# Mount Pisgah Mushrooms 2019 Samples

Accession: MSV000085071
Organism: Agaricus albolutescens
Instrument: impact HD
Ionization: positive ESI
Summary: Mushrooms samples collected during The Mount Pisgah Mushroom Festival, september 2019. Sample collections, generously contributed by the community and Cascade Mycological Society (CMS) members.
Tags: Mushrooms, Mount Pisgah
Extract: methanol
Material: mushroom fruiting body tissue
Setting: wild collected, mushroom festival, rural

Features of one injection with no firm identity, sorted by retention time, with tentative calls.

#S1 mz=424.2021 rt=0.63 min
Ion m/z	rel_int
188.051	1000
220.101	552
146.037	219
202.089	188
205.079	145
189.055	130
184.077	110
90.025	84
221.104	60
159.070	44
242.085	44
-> No annotation.

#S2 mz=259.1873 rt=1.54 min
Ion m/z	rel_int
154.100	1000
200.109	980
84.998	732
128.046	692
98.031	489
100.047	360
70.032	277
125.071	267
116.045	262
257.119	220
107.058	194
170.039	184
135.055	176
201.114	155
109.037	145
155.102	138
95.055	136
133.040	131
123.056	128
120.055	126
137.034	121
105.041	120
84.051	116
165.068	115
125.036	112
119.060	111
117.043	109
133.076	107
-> No annotation.

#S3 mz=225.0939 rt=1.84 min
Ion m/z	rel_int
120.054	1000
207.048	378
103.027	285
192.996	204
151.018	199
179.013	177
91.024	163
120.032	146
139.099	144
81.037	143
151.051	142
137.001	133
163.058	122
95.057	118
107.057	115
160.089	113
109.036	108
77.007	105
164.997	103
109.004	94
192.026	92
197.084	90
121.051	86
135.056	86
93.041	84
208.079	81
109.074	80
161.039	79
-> Unassigned.

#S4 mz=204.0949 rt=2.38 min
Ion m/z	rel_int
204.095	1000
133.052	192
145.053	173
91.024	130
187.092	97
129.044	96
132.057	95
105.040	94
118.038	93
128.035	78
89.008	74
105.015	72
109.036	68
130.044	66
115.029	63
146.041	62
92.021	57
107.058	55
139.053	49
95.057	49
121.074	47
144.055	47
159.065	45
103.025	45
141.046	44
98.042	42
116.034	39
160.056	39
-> Unknown.

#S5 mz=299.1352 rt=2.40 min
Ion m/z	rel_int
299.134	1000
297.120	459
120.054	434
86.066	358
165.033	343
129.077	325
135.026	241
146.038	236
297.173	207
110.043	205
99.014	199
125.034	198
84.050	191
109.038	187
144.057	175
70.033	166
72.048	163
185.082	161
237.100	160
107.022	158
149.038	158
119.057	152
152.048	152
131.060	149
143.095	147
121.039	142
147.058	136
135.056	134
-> Fragments with one fitting formula: 131.060 C8H7N2+, 125.034 C5H5N2O2+.

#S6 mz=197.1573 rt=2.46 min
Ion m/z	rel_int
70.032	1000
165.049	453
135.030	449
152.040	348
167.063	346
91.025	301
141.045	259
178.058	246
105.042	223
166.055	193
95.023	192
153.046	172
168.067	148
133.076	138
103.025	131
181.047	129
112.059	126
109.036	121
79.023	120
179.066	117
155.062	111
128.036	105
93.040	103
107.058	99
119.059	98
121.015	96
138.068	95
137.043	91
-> No confident match or formula.

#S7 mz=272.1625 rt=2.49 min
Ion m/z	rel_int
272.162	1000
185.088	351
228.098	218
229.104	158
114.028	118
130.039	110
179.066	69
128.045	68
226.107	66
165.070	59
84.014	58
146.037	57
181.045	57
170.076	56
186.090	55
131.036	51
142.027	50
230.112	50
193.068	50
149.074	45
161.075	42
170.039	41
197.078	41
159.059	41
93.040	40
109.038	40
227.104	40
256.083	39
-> Precursor loses C2H7N to 227.104.

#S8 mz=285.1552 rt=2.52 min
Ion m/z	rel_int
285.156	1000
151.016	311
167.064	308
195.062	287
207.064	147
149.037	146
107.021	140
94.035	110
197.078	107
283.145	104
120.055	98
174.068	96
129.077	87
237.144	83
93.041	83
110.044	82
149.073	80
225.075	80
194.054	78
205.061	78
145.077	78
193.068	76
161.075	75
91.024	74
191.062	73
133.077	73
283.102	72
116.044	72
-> Fragments with one fitting formula: 120.055 C6H6N3+.

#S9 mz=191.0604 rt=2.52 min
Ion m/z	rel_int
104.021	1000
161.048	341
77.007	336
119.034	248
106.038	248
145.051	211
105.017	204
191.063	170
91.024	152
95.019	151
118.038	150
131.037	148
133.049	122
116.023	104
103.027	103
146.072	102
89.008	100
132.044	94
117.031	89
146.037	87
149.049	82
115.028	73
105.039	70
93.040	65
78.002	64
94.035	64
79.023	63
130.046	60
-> Precursor loses CH2O to 161.048.

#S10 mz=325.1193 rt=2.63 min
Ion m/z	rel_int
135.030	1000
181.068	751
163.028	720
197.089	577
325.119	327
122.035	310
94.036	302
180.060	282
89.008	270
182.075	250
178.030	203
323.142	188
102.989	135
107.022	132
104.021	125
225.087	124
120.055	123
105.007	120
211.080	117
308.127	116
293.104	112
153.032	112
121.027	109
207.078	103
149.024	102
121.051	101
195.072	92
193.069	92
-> Fragments with one fitting formula: 122.035 C5H4N3O+, 120.055 C6H6N3+.

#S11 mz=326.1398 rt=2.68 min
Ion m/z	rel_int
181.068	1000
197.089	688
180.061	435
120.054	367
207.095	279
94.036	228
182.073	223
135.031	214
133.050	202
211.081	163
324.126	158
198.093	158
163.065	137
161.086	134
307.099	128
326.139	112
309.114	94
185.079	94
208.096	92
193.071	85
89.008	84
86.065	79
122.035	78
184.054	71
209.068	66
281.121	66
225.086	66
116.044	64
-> Ion formula probably C19H20NO4+. Much of the strong signal is not assigned to this ion.

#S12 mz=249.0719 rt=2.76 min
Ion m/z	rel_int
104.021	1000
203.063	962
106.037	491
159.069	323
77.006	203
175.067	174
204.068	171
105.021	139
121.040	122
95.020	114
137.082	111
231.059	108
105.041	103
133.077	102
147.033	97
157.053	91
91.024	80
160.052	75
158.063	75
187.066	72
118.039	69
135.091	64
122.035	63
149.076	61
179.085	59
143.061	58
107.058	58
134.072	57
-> Fragments with one fitting formula: 122.035 C5H4N3O+.

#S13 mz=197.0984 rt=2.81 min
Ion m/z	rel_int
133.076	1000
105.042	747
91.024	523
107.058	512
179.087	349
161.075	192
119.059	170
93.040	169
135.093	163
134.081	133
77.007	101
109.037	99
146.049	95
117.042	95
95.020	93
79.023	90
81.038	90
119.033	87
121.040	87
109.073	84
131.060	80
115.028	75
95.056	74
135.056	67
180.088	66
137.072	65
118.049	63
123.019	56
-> Precursor loses H2O to 179.087.

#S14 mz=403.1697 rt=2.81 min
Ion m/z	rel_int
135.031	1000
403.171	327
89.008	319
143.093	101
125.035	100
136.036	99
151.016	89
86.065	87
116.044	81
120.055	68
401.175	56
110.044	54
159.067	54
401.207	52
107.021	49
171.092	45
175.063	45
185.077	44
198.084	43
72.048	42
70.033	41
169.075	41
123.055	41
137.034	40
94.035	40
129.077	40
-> Fragments with one fitting formula: 125.035 C5H5N2O2+, 120.055 C6H6N3+.

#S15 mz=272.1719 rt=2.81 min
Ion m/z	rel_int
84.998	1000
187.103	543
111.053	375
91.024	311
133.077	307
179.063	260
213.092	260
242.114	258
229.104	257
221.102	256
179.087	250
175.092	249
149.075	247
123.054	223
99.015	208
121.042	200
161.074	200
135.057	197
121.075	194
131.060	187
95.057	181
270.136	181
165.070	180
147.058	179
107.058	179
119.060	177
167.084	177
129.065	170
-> Fragments with one fitting formula: 119.060 C7H7N2+.

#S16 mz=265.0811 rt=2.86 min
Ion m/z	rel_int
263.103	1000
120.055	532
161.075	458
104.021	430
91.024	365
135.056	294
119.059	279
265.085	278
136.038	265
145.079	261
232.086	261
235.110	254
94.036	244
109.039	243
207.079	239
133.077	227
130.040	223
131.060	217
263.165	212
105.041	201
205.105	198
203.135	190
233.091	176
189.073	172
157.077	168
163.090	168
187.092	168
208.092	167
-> Precursor loses C5H7NO3 to 136.038. Fragments with one fitting formula: 131.060 C8H7N2+, 109.039 C5H5N2O+.

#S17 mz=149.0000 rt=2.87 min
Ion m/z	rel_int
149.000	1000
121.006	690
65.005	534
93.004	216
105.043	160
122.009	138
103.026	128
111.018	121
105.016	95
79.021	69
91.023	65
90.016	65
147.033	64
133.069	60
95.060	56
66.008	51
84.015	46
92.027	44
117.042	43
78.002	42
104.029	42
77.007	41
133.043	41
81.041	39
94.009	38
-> Precursor loses CO to 121.006.

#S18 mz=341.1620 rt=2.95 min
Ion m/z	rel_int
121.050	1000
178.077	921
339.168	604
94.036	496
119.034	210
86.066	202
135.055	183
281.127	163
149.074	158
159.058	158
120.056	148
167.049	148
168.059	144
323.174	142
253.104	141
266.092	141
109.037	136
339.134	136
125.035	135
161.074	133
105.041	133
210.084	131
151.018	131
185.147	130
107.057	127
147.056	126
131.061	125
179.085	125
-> Fragments with one fitting formula: 131.061 C8H7N2+, 125.035 C5H5N2O2+.

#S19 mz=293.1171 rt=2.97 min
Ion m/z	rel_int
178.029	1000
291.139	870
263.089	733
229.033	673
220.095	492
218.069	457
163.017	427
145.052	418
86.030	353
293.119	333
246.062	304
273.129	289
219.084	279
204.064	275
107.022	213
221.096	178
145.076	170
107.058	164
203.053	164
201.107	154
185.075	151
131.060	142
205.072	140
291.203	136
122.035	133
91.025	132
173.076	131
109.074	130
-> Fragments with one fitting formula: 145.076 C9H9N2+, 131.060 C8H7N2+, 122.035 C5H4N3O+.
